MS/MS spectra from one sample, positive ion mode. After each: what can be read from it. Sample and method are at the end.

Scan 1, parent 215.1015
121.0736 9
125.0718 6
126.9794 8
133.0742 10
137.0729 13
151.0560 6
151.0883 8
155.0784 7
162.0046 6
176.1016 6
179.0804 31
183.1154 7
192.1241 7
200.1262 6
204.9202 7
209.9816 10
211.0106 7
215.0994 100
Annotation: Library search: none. No formula scored well. Mass differences fit 2 H2O to 179.0804. RT 0.7 min.

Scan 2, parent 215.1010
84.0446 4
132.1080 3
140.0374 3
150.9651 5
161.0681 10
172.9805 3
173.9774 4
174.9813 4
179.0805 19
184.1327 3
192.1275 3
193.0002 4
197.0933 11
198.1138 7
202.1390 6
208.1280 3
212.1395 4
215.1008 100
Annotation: Tentative composition C9H15N2O4+. This scan alone may not settle the call. RT 0.7 min.

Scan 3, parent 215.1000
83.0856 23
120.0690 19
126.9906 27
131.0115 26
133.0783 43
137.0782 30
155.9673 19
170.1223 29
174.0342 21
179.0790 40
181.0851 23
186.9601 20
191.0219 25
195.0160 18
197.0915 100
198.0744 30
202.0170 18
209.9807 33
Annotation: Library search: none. No formula scored well. Mass differences fit NH3 to 198.0744, 2 H2O to 179.0790. RT 0.6 min.

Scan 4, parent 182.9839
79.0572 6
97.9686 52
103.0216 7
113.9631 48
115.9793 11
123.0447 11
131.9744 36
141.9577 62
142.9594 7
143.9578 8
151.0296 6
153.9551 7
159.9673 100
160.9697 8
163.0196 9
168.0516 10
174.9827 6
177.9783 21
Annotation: Reads as inorganic or metal-containing ion. Estimated probability 0.80. RT 0.8 min.

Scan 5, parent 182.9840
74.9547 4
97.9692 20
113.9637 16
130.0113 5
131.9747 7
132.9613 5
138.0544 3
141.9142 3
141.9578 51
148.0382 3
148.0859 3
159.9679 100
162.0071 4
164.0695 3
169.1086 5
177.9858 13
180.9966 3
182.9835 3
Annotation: Reads as inorganic or metal-containing ion. Estimated probability 0.80. RT 0.9 min.

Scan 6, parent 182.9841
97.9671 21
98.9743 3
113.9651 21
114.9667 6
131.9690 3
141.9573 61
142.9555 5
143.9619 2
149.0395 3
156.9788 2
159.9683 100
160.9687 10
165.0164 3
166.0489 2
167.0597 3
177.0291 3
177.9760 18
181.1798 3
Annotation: Reads as inorganic or metal-containing ion. Estimated probability 0.80. RT 0.8 min.

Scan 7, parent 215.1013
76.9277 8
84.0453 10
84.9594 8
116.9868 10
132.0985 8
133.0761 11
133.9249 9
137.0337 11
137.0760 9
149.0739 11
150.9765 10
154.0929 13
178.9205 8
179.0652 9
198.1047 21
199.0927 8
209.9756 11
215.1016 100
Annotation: Tentative composition C9H15N2O4+. This scan alone may not settle the call. RT 0.6 min.

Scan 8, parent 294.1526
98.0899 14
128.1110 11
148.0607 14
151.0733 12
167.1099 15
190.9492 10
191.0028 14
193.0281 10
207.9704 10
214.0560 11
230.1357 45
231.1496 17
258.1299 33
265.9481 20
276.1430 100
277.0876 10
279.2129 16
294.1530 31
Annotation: The ion is C12H24NO7+. This scan alone may not settle the call. RT 0.8 min.

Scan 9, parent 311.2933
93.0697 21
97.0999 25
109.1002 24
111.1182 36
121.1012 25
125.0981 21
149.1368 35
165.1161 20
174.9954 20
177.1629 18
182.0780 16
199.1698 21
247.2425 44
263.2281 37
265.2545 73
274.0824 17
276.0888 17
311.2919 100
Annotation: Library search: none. No formula scored well. Low-mass fragments fit 111.1182 C8H15+, 97.0999 C7H13+. RT 0.4 min.

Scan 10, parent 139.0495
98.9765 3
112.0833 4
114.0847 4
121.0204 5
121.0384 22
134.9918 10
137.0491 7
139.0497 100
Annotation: The ion is C6H7N2O2+. This scan alone may not settle the call. RT 0.5 min.

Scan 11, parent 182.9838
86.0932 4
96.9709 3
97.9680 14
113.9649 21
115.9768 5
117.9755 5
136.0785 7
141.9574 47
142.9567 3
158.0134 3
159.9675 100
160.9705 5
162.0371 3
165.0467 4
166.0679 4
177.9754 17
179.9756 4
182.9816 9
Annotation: Reads as inorganic or metal-containing ion. Estimated probability 0.80. RT 0.8 min.

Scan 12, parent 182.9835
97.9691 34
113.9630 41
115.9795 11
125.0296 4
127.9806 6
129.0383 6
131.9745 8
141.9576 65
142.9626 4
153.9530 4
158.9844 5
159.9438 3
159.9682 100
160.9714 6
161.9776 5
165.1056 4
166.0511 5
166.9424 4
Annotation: Reads as inorganic or metal-containing ion. Estimated probability 0.80. RT 0.8 min.

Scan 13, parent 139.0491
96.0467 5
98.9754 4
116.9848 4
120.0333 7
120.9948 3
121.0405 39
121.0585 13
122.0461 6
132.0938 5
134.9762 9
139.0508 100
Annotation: The ion is C6H7N2O2+. RT 0.4 min.

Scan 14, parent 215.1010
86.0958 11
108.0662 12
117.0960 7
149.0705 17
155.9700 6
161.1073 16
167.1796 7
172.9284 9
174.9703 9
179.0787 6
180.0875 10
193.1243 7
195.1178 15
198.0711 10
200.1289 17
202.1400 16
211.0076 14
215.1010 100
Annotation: Tentative composition C9H15N2O4+. This scan alone may not settle the call. RT 0.8 min.

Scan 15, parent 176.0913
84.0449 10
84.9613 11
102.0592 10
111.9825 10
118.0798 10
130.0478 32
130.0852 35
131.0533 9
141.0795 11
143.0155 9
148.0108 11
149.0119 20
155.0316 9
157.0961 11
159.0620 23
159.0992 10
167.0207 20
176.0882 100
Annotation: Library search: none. No formula scored well. Mass differences fit CH2O2 to 130.0852. Low-mass fragments fit 84.0449 C4H6NO+. Possible markers: 84.0449 (glutamate or glutamine fragment). RT 0.5 min.

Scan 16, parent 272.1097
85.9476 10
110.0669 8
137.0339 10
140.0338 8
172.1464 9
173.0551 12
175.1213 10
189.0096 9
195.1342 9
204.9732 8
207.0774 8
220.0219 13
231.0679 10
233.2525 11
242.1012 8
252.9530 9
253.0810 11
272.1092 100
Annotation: The ion is C10H19NNaO6+. Another ion of the same compound would help confirm this. RT 0.6 min.

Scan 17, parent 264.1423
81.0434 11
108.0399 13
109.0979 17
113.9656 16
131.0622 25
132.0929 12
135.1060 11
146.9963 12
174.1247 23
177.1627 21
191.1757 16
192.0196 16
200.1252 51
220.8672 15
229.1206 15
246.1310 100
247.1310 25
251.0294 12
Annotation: Tentative composition C11H22NO6+. This scan alone may not settle the call. RT 0.8 min.

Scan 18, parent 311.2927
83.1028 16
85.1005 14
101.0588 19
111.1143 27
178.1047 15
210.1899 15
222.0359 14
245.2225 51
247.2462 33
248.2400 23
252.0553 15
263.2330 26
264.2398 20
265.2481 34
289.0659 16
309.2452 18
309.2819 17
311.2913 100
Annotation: The ion is C20H39O2+. This scan alone may not settle the call. Much of the strong signal is not assigned to this ion. RT 0.4 min.

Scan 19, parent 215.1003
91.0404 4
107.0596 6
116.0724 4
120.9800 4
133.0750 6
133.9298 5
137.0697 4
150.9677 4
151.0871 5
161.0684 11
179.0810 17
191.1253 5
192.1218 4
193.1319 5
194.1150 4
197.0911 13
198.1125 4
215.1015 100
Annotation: Tentative composition C9H15N2O4+. This scan alone may not settle the call. RT 0.7 min.

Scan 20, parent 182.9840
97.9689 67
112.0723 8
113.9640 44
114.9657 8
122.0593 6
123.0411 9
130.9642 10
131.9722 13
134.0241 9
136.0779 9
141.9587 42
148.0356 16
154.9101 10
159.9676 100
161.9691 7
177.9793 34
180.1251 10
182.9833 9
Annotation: Reads as inorganic or metal-containing ion. Estimated probability 0.80. RT 0.7 min.

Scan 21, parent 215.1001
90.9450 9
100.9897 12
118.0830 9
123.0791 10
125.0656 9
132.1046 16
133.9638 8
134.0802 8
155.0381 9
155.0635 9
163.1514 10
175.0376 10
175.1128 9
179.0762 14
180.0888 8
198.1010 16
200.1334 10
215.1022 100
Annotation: Tentative composition C9H15N2O4+. This scan alone may not settle the call. RT 0.6 min.

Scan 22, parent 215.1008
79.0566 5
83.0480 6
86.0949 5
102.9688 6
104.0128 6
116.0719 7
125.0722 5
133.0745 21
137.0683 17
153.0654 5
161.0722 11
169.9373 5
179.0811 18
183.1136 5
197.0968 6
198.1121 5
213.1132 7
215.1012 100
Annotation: Tentative composition C9H15N2O4+. This scan alone may not settle the call. Estimated probability 0.74. RT 0.7 min.
Peak assignments: 215.1012: precursor; 179.0811: C9H11N2O2+ (2 H2O lost); 161.0722: C9H9N2O+ (3 H2O lost); 153.0654: C7H9N2O2+ (C2H6O2 lost); 133.0745: C8H9N2+ (CH6O4 lost); 125.0722: C6H9N2O+ (C3H6O3 lost); 116.0719: C5H10NO2+ (C4H5NO2 lost); 86.0949: C5H12N+; 83.0480: C5H7O+

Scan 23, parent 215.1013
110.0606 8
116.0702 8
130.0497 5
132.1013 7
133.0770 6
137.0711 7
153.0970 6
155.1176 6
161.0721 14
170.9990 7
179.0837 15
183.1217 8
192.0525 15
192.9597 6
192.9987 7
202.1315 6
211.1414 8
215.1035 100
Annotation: Tentative composition C9H15N2O4+. This scan alone may not settle the call. RT 0.6 min.

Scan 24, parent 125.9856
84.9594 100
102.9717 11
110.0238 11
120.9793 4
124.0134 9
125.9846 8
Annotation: Reads as calcium adduct ion (CaC3H4NO2+). This scan alone may not settle the call. Estimated probability 0.86. RT 0.6 min.

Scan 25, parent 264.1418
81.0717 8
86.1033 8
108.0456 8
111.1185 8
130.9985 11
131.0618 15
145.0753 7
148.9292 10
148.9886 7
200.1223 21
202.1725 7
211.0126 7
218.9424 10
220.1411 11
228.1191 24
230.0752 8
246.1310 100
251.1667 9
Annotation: The ion is C11H22NO6+. This scan alone may not settle the call. Estimated probability 0.92. RT 0.7 min.
Peak assignments: 246.1310: C11H20NO5+ (H2O lost); 130.9985: C4H3O5+; 108.0456: C6H6NO+

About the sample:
Sample origin: Mus musculus
MS platform: maXis
Preparation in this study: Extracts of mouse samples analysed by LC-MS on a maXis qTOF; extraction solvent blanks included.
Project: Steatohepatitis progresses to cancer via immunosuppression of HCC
Keywords: HCC, NAFLD, NASH
